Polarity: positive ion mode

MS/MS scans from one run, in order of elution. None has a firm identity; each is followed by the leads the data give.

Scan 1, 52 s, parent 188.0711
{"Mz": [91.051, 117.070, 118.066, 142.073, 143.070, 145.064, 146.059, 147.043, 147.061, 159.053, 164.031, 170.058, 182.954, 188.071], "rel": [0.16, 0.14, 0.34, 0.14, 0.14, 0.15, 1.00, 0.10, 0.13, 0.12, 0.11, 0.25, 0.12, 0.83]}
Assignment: The ion is C11H10NO2+.

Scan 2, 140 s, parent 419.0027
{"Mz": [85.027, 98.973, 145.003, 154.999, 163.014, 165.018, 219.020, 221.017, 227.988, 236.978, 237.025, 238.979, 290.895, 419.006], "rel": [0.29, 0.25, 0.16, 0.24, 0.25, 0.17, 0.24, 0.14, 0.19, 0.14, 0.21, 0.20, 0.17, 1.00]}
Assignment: Ion formula probably C12H19Cl3NaO8+. A better scan would help confirm this.

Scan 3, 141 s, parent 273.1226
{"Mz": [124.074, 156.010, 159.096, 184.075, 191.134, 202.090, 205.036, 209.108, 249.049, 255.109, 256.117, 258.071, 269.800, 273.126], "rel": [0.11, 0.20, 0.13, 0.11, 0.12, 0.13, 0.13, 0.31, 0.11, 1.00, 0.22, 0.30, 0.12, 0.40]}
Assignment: Ion formula probably C15H17N2O3+.

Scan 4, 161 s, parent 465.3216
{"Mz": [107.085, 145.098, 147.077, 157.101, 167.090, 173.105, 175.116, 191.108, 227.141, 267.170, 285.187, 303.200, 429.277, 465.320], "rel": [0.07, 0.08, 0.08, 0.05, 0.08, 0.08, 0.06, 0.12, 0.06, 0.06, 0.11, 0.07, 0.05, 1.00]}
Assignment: Ion formula probably C27H45O6+. A better scan would help confirm this.

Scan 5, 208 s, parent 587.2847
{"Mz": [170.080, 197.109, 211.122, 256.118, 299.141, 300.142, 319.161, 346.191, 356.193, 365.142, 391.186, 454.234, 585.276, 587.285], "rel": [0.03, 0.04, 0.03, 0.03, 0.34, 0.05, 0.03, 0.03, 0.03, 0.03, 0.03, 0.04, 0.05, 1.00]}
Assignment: Ion formula probably C33H39N4O6+. A better scan would help confirm this. (p = 0.77).
Annotated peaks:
- 211.122 C14H15N2+
- 256.118 C12H18NO5+
- 319.161 C12H23N4O6+
- 346.191 C22H24N3O+
- 391.186 C20H27N2O6+
- 587.285 C33H39N4O6+ (precursor)
